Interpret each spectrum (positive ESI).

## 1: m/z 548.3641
very strong (> 60 %): 133.0852 [C6H13O3+],177.1112 [C8H17O4+] | strong (25–60 %): 527.2654,548.3641 [precursor],403.0929,221.1363 [C10H21O5+],503.3044 [C22H47O12+] | medium (5–25 %): 175.0543,195.0623,193.0654,504.3048,459.2798 [C20H43O11+],115.0737,222.1406,351.1684,528.2667,136.0792,283.1790,175.0914,513.2004,385.0791,194.0698,178.1117,143.1172,134.0895,271.1330 [C17H19O3+],263.1059,309.1868
Assignment: Ion formula probably C24H54NO12+. The call may need more than this one scan. RT 231 s.

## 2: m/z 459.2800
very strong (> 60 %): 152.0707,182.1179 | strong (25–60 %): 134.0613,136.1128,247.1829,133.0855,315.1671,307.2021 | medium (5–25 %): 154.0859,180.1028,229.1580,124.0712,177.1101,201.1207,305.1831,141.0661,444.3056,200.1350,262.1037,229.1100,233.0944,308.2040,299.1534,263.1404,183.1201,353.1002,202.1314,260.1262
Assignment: Low-mass fragments fit 154.0859 C8H12NO2+, 152.0707 C8H10NO2+. No confident formula. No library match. RT 244 s.

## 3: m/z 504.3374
very strong (> 60 %): 133.0857 [C6H13O3+],177.1114 [C8H17O4+],459.2802 [C20H43O11+] | strong (25–60 %): 193.0643 [C14H9O+],504.3391 [precursor],195.0625,483.2396,175.0535 | medium (5–25 %): 219.0795,221.1358,460.2815,371.2251 [C16H35O9+],484.2406,263.1033,131.0288,249.1219,178.1126,175.0948 [C8H15O4+],309.1897,149.0388,134.0932,273.0922,351.1787,131.0698 [C6H11O3+],186.0831,415.2518 [C18H39O10+],307.1299,416.2743
Assignment: Ion formula probably C22H50NO11+. The call may need more than this one scan. RT 218 s.

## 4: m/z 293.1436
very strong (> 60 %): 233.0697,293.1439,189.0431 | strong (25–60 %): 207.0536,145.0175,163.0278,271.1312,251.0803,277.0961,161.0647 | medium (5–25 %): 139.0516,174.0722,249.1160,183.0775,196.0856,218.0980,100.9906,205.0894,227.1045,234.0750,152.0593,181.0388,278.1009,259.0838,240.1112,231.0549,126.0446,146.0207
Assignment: Likely calcium adduct ion: CaC15H25O3+. RT 236 s.

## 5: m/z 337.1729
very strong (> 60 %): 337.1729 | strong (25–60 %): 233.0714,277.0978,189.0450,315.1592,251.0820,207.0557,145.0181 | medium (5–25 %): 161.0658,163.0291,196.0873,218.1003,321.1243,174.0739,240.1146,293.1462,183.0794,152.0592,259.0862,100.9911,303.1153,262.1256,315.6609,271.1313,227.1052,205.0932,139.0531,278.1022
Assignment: Likely calcium adduct ion: CaC17H29O4+. RT 254 s.

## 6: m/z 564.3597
very strong (> 60 %): 133.0861 [C6H13O3+ (piece *CCOCCOCCO)],177.1121 [C8H17O4+ (piece *CCOCCOCCOCCO)] | medium (5–25 %): 547.3322 [C24H51O13+],293.1440,221.1386 [C10H21O5+ (piece *CCOCCOCCOCCOCCO)],134.0892,548.3389,175.0960 [C8H15O4+],178.1157,265.1643 [C12H25O6+ (piece *CCOCCOCCOCCOCCOCCO)] | weak (≤ 5 %): 564.3591 [precursor],309.1923,131.0703 [C6H11O3+],503.3044,327.2025
Assignment: Likely dodecaethylene glycol, OCCOCCOCCOCCOCCOCCOCCOCCOCCOCCOCCOCCO (C24H50O13, [M+NH4]+). Likely class: Organooxygen compounds. RT 236 s.
Ranked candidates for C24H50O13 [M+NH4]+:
dodecaethylene glycol, OCCOCCOCCOCCOCCOCCOCCOCCOCCOCCOCCOCCO: 0.88
other: 0.12

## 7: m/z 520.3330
very strong (> 60 %): 133.0862 [C6H13O3+ (piece *CCOCCOCCO)] | strong (25–60 %): 177.1123 [C8H17O4+ (piece *CCOCCOCCOCCO)] | medium (5–25 %): 503.3075 [C22H47O12+],271.1298,221.1384 [C10H21O5+ (piece *CCOCCOCCOCCOCCO)],134.0891,178.1161,175.0967 [C8H15O4+] | weak (≤ 5 %): 265.1640 [C12H25O6+ (piece *CCOCCOCCOCCOCCOCCO)],504.3096,459.2786,309.1911
Assignment: Likely undecaethylene glycol, OCCOCCOCCOCCOCCOCCOCCOCCOCCOCCOCCO (C22H46O12, [M+NH4]+). This scan alone may not settle the call. RT 227 s.
Ranked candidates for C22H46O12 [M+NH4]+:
undecaethylene glycol, OCCOCCOCCOCCOCCOCCOCCOCCOCCOCCOCCO: 0.78
other: 0.22

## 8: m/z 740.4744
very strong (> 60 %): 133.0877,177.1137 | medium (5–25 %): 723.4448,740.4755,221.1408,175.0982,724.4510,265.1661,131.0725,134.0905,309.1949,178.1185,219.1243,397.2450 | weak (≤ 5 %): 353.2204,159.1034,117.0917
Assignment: Neutral losses: NH3 to 723.4448. Formula candidates: C40H70NO9S+ 0.12. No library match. RT 267 s.

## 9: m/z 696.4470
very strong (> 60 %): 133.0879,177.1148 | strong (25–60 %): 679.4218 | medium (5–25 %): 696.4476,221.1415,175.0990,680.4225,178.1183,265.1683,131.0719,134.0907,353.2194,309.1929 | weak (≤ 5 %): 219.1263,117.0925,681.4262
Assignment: Neutral losses: NH3 to 679.4218. No confident formula. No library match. RT 259 s.

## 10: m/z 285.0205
very strong (> 60 %): 108.0440 [C6H6NO+],156.0111 [C6H6NO2S+ (piece *S(=O)(=O)c1ccc(N)cc1)] | medium (5–25 %): 92.0493 [C6H6N+ (piece *c1ccc(N)cc1)],130.0170 [C4H5ClN3+ (piece *Nc1ccc(Cl)nn1)],109.0495,157.0131,158.0036 | weak (≤ 5 %): 147.0427,285.0212 [precursor],132.0149,136.0759,219.0431,184.0743,165.0739,110.0481,187.1165
Assignment: Likely Sulfachloropyridazine, Nc1ccc(S(=O)(=O)Nc2ccc(Cl)nn2)cc1 (C10H9ClN4O2S, [M+H]+). Likely class: Benzene and substituted derivatives. RT 224 s.
Ranked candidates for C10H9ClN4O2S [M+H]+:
Sulfachloropyridazine, Nc1ccc(S(=O)(=O)Nc2ccc(Cl)nn2)cc1: 0.87
Sulfaclozine, Nc1ccc(S(=O)(=O)Nc2cncc(Cl)n2)cc1: 0.04
other: 0.09

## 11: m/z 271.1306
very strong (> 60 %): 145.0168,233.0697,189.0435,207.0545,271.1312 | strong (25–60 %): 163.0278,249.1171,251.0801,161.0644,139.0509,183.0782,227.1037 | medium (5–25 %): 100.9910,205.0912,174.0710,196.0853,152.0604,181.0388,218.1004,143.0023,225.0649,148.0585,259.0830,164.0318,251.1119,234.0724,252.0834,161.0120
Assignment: Likely calcium adduct ion: CaC9H24N2O3Na+. RT 228 s.

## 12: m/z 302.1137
very strong (> 60 %): 149.0702 [C8H9N2O+] | strong (25–60 %): 153.0776 [C8H11NO2+•] | medium (5–25 %): 152.0699 [C8H10NO2+],165.0657 [C8H9N2O2+],138.0539 [C7H8NO2+],148.0631 [C8H8N2O+•],119.0597 [C7H7N2+],302.1130 [precursor],150.0727,139.0578,166.0724 | weak (≤ 5 %): 149.0481,121.0773,137.0452,120.0435,244.1152
Assignment: Tentatively Cc1ncc(CO)c(C=NNc2ccc(C(=O)O)cc2)c1O (C15H15N3O4, [M+H]+). RT 225 s.
Ranked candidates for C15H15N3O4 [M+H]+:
Cc1ncc(CO)c(C=NNc2ccc(C(=O)O)cc2)c1O: 0.52
Cc1ncc(CO)c(C=NN=Cc2ccc(O)c(O)c2)c1O: 0.06
Cc1ncc(CO)c(C=NNC(=O)c2ccc(O)cc2)c1O: 0.04
Cc1ncc(CO)c(C=NNc2cccc(C(=O)O)c2)c1O: 0.03
other: 0.35

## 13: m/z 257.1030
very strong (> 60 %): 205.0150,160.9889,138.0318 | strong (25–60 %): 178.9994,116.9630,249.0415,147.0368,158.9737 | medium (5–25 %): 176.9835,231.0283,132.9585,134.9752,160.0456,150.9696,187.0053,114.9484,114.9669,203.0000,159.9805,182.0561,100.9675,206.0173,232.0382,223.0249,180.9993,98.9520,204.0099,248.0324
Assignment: Likely metal adduct ion. RT 220 s.

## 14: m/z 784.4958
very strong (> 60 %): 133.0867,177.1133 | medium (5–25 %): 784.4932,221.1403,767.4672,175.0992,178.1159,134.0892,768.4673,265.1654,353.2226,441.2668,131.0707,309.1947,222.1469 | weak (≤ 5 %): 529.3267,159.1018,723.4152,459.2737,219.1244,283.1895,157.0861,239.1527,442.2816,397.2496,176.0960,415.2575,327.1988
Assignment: Neutral losses: NH3 to 767.4672. Low-mass fragments fit 131.0707 C6H11O3+. No confident formula. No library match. RT 274 s.

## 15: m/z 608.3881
very strong (> 60 %): 133.0859 [C6H13O3+ (piece *CCOCCOCCO)] | strong (25–60 %): 315.1571 [C19H23O4+],177.1121 [C8H17O4+ (piece *CCOCCOCCOCCO)] | medium (5–25 %): 591.3596 [C26H55O14+],315.6585,221.1377 [C10H21O5+ (piece *CCOCCOCCOCCOCCO)],175.0963 [C8H15O4+],134.0888,608.3858 [precursor],592.3616,178.1152 | weak (≤ 5 %): 265.1642 [C12H25O6+ (piece *CCOCCOCCOCCOCCOCCO)],309.1916,316.1607,131.0703,293.1425
Assignment: Likely HO-PEG13-OH, OCCOCCOCCOCCOCCOCCOCCOCCOCCOCCOCCOCCOCCO (C26H54O14, [M+NH4]+). Likely class: Organooxygen compounds. RT 246 s.
Ranked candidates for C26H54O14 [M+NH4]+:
HO-PEG13-OH, OCCOCCOCCOCCOCCOCCOCCOCCOCCOCCOCCOCCOCCO: 0.74
other: 0.26

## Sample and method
Organism or sample type: Homo sapiens
Mass spectrometer: maXis
Study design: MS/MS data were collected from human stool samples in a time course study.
Material: stool
Method: maXis instrument, MS/MS
Study: Human Stool Study from Human Stool
Accession: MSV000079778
